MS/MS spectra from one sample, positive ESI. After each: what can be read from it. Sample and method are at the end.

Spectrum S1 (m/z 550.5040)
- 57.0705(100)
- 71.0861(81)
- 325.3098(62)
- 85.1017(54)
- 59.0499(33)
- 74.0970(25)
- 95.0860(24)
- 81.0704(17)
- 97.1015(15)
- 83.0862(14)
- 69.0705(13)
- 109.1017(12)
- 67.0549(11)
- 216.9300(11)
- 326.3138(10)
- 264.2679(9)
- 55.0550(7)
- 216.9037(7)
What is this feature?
Fragments with one fitting formula: 109.1017 C8H13+, 97.1015 C7H13+, 95.0860 C7H11+, 85.1017 C6H13+, 81.0704 C6H9+. It comes off at 12.0 min.

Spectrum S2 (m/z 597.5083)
- 74.0970(100)
- 89.0602(37)
- 95.0859(33) (C7H11+)
- 57.0705(33) (C4H9+)
- 81.0704(24) (C6H9+)
- 133.0858(21)
- 109.1012(21) (C8H13+)
- 83.0859(18) (C6H11+)
- 69.0704(18) (C5H9+)
- 71.0861(18) (C5H11+)
- 121.1013(16)
- 97.1014(16) (C7H13+)
- 85.1016(13) (C6H13+)
- 303.3354(12)
- 135.1164(11)
- 538.4209(11)
- 67.0549(11) (C5H7+)
- 123.1166(10)
What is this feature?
C36H69O6+; most likely C36H68O6 as [M+H]+. No structure assigned. Another ion of the same compound would help confirm this. It comes off at 12.0 min.

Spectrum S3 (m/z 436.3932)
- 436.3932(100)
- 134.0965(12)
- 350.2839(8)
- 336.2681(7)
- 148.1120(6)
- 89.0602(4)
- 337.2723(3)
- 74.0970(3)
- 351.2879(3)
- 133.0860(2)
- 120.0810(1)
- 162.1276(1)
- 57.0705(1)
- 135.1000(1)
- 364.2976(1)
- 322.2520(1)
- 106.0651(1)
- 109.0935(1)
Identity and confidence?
Fragments with one fitting formula: 162.1276 C11H16N+, 148.1120 C10H14N+, 134.0965 C9H12N+, 120.0810 C8H10N+, 106.0651 C7H8N+, 89.0602 C4H9O2+. It comes off at 12.1 min.

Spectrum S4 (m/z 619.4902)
- 216.8553(100)
- 57.0705(55) (C4H9+)
- 74.0969(54)
- 69.0704(42) (C5H9+)
- 71.0860(41) (C5H11+)
- 81.0702(40) (C6H9+)
- 83.0857(31) (C6H11+)
- 95.0857(28) (C7H11+)
- 303.3256(24)
- 97.1014(22) (C7H13+)
- 55.0548(22) (C4H7+)
- 57.0340(20) (C3H5O+)
- 191.1788(20) (C14H23+)
- 85.1013(20) (C6H13+)
- 89.0598(17)
- 109.1015(17) (C8H13+)
- 135.1167(16)
- 165.0212(15)
What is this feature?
C36H68NaO6+; most likely C36H68O6 as [M+Na]+. No structure assigned. This scan alone may not settle the call. It comes off at 12.0 min.

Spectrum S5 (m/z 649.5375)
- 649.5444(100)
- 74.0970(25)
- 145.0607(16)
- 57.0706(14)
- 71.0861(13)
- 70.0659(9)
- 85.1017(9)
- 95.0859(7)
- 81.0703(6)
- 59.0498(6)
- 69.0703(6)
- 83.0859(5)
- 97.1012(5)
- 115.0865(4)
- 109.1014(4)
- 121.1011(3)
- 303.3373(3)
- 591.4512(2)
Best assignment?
Fragments with one fitting formula: 145.0607 C5H9N2O3+, 115.0865 C5H11N2O+, 109.1014 C8H13+, 97.1012 C7H13+, 95.0859 C7H11+, 85.1017 C6H13+, 83.0859 C6H11+, 81.0703 C6H9+, 69.0703 C5H9+. It comes off at 12.0 min.

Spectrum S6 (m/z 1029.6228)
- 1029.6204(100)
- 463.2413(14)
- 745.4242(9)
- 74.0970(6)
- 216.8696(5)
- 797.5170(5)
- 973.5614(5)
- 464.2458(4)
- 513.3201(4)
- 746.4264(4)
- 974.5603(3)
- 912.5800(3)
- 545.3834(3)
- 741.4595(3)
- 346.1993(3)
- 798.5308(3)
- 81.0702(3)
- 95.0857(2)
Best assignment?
Losses from the precursor: C4H8 to 973.5614. Fragments with one fitting formula: 95.0857 C7H11+, 81.0702 C6H9+. It comes off at 12.0 min.

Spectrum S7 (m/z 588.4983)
- 74.0970(100) (C4H12N+)
- 57.0706(19) (C4H9+)
- 476.3188(16)
- 475.3145(10)
- 420.2571(8)
- 217.1892(6)
- 81.0704(6) (C6H9+)
- 419.2528(5)
- 363.1913(5)
- 217.2153(5)
- 364.1937(5)
- 95.0859(5) (C7H11+)
- 304.3002(5) (C21H38N+)
- 532.3798(5)
- 109.1012(4)
- 307.1276(4)
- 69.0704(4)
- 83.0859(3)
Best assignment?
Tentative composition C37H66NO4+. It comes off at 12.1 min.

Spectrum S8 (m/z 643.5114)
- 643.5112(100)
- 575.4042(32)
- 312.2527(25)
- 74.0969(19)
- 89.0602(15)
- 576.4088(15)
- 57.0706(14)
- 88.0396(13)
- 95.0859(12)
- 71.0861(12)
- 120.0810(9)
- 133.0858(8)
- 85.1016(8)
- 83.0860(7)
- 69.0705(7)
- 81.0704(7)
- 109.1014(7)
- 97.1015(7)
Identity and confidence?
Fragments with one fitting formula: 120.0810 C8H10N+, 109.1014 C8H13+, 97.1015 C7H13+, 95.0859 C7H11+, 89.0602 C4H9O2+, 88.0396 C3H6NO2+, 85.1016 C6H13+, 83.0860 C6H11+, 81.0704 C6H9+, 74.0969 C4H12N+. It comes off at 11.9 min.

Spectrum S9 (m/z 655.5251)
- 145.0607(100) (C5H9N2O3+)
- 106.0501(69) (C3H8NO3+)
- 280.2633(37) (C18H34NO+)
- 60.0450(31) (C2H6NO+)
- 308.2580(27) (C19H34NO2+)
- 97.1016(21) (C7H13+)
- 83.0860(19) (C6H11+)
- 95.0859(18) (C7H11+)
- 395.2902(18) (C22H39N2O4+)
- 81.0704(17) (C6H9+)
- 251.2368(17) (C17H31O+)
- 116.0344(17) (C4H6NO3+)
- 233.2262(17) (C17H29+)
- 69.0705(16) (C5H9+)
- 413.3007(12) (C22H41N2O5+)
- 121.1013(11)
- 57.0706(10) (C4H9+)
- 111.1171(10) (C8H15+)
Identity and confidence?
C37H71N2O7+; most likely C37H70N2O7 as [M+H]+. No structure assigned. It comes off at 12.1 min.
Candidates for C37H70N2O7 [M+H]+, with the chance of each: CC(C)CCCCCCCCCCCC(=O)OC(CCCCCCCCCCCC(C)C)CC(=O)NCC(=O)NC(CO)C(=O)O: 0.30 | NAGlySer 15:0/17:0, CCCCCCCCCCCCCCC(=O)OC(CCCCCCCC)CCCCCCCC(=O)NCC(=O)NC(CO)C(=O)O: 0.03 | none of these: 0.67

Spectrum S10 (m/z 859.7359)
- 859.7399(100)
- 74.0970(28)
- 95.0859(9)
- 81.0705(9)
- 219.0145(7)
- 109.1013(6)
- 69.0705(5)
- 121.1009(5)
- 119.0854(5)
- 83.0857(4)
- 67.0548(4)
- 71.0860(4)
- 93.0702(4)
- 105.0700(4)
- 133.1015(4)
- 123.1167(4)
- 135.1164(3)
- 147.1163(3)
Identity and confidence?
Fragments with one fitting formula: 119.0854 C9H11+, 109.1013 C8H13+, 105.0700 C8H9+, 95.0859 C7H11+, 93.0702 C7H9+, 83.0857 C6H11+, 74.0970 C4H12N+, 71.0860 C5H11+. It comes off at 12.0 min.

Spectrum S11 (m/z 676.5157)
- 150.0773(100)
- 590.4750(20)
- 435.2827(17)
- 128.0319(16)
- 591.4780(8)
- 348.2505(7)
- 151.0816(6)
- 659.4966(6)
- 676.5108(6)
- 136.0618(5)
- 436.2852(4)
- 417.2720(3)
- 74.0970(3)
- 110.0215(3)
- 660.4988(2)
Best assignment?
Fragments with one fitting formula: 150.0773 C6H8N5+, 136.0618 C5H6N5+. It comes off at 12.1 min.

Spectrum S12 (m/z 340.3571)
- 340.3568(100) (precursor)
- 88.0762(19) (C4H10NO+)
- 57.0706(11) (C4H9+)
- 102.0916(10) (C5H12NO+)
- 217.1044(9)
- 73.0475(6)
- 71.0860(5) (C5H11+)
- 91.0577(5)
- 74.0969(5) (C4H12N+)
- 74.0606(3) (C3H8NO+)
- 69.0704(3) (C5H9+)
- 116.1072(3) (C6H14NO+)
- 217.0790(3)
- 97.1016(2) (C7H13+)
- 303.3415(2)
- 85.1016(2) (C6H13+)
- 83.0860(2) (C6H11+)
- 73.0287(2)
Annotation?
[M+H]+ of C22H45NO; a weak lead is Docosanamide, CCCCCCCCCCCCCCCCCCCCCC(N)=O or something close to it. Likely class: Fatty Acyls. It comes off at 12.0 min.
Candidates for C22H45NO [M+H]+, with the chance of each: Docosanamide, CCCCCCCCCCCCCCCCCCCCCC(N)=O: 0.61 | none of these: 0.39

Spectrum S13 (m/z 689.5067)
- 689.5067(100) (precursor)
- 164.0931(50)
- 602.4738(25)
- 128.0320(22) (C3H7NNaO3+)
- 435.2835(21) (C22H40N2NaO5+)
- 136.0618(18)
- 74.0970(14) (C4H12N+)
- 603.4761(11)
- 348.2492(10)
- 57.0706(8) (C4H9+)
- 95.0857(8) (C7H11+)
- 671.4990(7) (C38H68N2NaO6+ (loss of H2O))
- 436.2858(7)
- 81.0702(6) (C6H9+)
- 71.0860(6) (C5H11+)
- 109.1013(6) (C8H13+)
- 83.0860(5) (C6H11+)
- 150.0773(5)
Identity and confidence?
[M+Na]+ of C38H70N2O7; a weak lead is CCCCCCCCC=CCCCC(CCCCCCCC(=O)NCC(=O)NC(CO)C(=O)O)OC(=O)CCCCCCCCCC or something close to it. Likely class: Carboxylic acids and derivatives. Another ion of the same compound would help confirm this. It comes off at 12.1 min.

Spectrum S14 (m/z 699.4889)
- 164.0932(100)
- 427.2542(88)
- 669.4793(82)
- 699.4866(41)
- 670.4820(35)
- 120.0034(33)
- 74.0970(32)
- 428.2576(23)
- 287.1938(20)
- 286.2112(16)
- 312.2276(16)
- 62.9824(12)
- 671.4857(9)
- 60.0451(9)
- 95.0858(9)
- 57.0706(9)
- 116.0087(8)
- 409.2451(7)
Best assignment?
Losses from the precursor: CH2O to 669.4793. Fragments with one fitting formula: 164.0932 C7H10N5+, 95.0858 C7H11+. It comes off at 12.1 min.

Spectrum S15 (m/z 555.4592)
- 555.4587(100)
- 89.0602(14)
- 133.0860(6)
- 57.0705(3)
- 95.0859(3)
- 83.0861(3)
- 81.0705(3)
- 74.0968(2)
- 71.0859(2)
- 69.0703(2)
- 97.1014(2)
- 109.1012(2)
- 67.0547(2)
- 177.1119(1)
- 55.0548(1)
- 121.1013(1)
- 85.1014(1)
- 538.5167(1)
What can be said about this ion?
Fragments with one fitting formula: 109.1012 C8H13+, 97.1014 C7H13+, 95.0859 C7H11+, 89.0602 C4H9O2+, 85.1014 C6H13+, 83.0861 C6H11+, 74.0968 C4H12N+, 71.0859 C5H11+, 69.0703 C5H9+, 67.0547 C5H7+. It comes off at 12.0 min.

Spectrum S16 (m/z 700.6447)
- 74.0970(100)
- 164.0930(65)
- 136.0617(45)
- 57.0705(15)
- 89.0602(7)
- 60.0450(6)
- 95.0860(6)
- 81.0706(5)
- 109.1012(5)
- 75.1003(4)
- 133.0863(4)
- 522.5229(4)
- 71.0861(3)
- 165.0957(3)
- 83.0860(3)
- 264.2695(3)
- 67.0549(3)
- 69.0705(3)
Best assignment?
Fragments with one fitting formula: 164.0930 C7H10N5+, 136.0617 C5H6N5+, 95.0860 C7H11+, 89.0602 C4H9O2+, 74.0970 C4H12N+. It comes off at 12.0 min.

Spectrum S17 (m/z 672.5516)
- 145.0607(100) (C5H9N2O3+)
- 106.0502(78) (C3H8NO3+)
- 308.2580(55) (C19H34NO2+)
- 280.2632(49) (C18H34NO+)
- 60.0451(36) (C2H6NO+)
- 150.0773(35)
- 395.2906(32)
- 74.0970(31) (C4H12N+)
- 95.0860(29) (C7H11+)
- 251.2369(28) (C17H31O+)
- 97.1016(27) (C7H13+)
- 136.0620(24)
- 81.0704(23) (C6H9+)
- 83.0860(23) (C6H11+)
- 413.3009(21) (C22H41N2O5+)
- 233.2258(21) (C17H29+)
- 57.0705(19) (C4H9+)
- 326.2681(19)
Best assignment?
[M+NH4]+ of C37H70N2O7; a weak lead is CC(C)CCCCCCCCCCCC(=O)OC(CCCCCCCCCCCC(C)C)CC(=O)NCC(=O)NC(CO)C(=O)O or something close to it. Likely class: Carboxylic acids and derivatives. It comes off at 12.1 min.
Candidates for C37H70N2O7 [M+NH4]+, with the chance of each: CC(C)CCCCCCCCCCCC(=O)OC(CCCCCCCCCCCC(C)C)CC(=O)NCC(=O)NC(CO)C(=O)O: 0.20 | none of these: 0.80

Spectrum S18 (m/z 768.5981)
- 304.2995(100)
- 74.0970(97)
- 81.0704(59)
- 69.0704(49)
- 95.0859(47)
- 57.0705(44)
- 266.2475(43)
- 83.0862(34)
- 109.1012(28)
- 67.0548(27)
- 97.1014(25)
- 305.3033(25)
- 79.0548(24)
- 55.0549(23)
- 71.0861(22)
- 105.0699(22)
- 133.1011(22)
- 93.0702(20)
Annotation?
Fragments with one fitting formula: 109.1012 C8H13+, 105.0699 C8H9+, 97.1014 C7H13+, 95.0859 C7H11+, 93.0702 C7H9+, 81.0704 C6H9+, 69.0704 C5H9+. It comes off at 12.0 min.

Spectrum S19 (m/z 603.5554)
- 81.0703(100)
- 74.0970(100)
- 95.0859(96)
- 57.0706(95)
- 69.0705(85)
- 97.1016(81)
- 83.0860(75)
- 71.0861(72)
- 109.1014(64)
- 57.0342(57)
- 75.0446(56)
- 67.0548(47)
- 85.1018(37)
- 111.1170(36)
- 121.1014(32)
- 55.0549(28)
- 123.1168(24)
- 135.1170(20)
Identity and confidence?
Fragments with one fitting formula: 111.1170 C8H15+, 109.1014 C8H13+, 97.1016 C7H13+, 95.0859 C7H11+, 83.0860 C6H11+, 81.0703 C6H9+. It comes off at 12.0 min.

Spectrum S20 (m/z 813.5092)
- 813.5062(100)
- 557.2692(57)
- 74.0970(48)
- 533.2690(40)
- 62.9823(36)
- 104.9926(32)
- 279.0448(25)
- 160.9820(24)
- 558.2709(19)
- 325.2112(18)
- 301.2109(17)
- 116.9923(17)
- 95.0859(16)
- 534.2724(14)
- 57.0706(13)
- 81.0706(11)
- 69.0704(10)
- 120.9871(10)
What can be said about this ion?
Fragments with one fitting formula: 95.0859 C7H11+. It comes off at 12.1 min.

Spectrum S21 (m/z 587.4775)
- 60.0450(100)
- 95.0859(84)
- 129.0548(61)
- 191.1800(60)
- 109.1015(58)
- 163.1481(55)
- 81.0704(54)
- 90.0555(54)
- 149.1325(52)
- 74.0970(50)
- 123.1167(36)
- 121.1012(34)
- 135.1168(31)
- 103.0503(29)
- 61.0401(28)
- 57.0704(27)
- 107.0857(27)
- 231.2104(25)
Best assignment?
Fragments with one fitting formula: 163.1481 C12H19+, 149.1325 C11H17+, 129.0548 C6H9O3+, 109.1015 C8H13+, 107.0857 C8H11+, 103.0503 C3H7N2O2+, 95.0859 C7H11+, 74.0970 C4H12N+. It comes off at 12.0 min.

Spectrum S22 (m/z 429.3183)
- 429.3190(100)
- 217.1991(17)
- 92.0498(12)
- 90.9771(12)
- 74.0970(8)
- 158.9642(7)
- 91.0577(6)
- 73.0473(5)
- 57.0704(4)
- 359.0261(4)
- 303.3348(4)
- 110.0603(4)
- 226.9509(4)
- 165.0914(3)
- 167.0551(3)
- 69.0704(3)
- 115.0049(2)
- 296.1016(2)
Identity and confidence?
Composition C22H46NaO6+; not identified further. Another ion of the same compound would help confirm this. It comes off at 12.0 min.

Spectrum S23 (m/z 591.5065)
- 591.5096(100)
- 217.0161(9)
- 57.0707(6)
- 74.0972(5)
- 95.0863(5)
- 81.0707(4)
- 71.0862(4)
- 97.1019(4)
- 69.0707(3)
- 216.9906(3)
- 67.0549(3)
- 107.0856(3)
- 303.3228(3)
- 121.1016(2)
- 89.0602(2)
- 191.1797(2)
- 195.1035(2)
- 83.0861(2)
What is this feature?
Fragments with one fitting formula: 107.0856 C8H11+, 89.0602 C4H9O2+. It comes off at 12.0 min.

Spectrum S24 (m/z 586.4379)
- 474.3128(100) (C28H45NO3P+ (loss of C8H16))
- 418.2502(63) (C24H37NO3P+ (loss of C12H24))
- 362.1875(50) (C20H29NO3P+)
- 306.1251(36) (C16H21NO3P+)
- 475.3161(34)
- 530.3757(23) (C32H53NO3P+ (loss of C4H8))
- 57.0705(22) (C4H9+)
- 419.2535(18)
- 363.1909(12)
- 250.0625(11) (C12H13NO3P+)
- 531.3790(10)
- 307.1283(7)
- 476.3190(6)
- 226.0991(5)
- 282.1619(5)
- 586.4347(3) (precursor)
- 170.0366(3)
- 420.2556(3)
What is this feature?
C36H61NO3P+; most likely C36H60NO3P as [M+H]+. No structure assigned. Likely class: Benzene and substituted derivatives. It comes off at 12.1 min.
Candidates for C36H60NO3P [M+H]+, with the chance of each: CCCCN(CCCC)P(=O)(Oc1ccc(C(C)(C)C)cc1C(C)(C)C)Oc1ccc(C(C)(C)C)cc1C(C)(C)C (in silico): 0.11 | CC(C)(C)c1cc(C(C)(C)C)c(OP(N)(=O)Oc2c(C(C)(C)C)cc(C(C)(C)C)cc2C(C)(C)C)c(C(C)(C)C)c1 (in silico): 0.03 | none of these: 0.86

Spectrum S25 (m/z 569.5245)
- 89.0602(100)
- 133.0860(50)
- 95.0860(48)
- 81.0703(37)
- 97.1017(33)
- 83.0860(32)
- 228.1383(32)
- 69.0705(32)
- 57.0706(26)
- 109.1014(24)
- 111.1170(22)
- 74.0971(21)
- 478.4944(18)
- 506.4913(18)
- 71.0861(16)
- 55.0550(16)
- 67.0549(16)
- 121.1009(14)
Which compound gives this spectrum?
Fragments with one fitting formula: 111.1170 C8H15+, 109.1014 C8H13+, 97.1017 C7H13+, 95.0860 C7H11+, 89.0602 C4H9O2+, 83.0860 C6H11+, 81.0703 C6H9+. It comes off at 12.0 min.

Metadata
Source given for the study: environmental samples
Instrument: Q Exactive HF
Preparation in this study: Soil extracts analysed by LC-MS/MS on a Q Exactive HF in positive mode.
Material: forest soil
Setting: forest
Method: positive mode LC-MS/MS, Q Exactive HF
Data set: Tuebingen Forest Soil Meta-Metabolome
Accession: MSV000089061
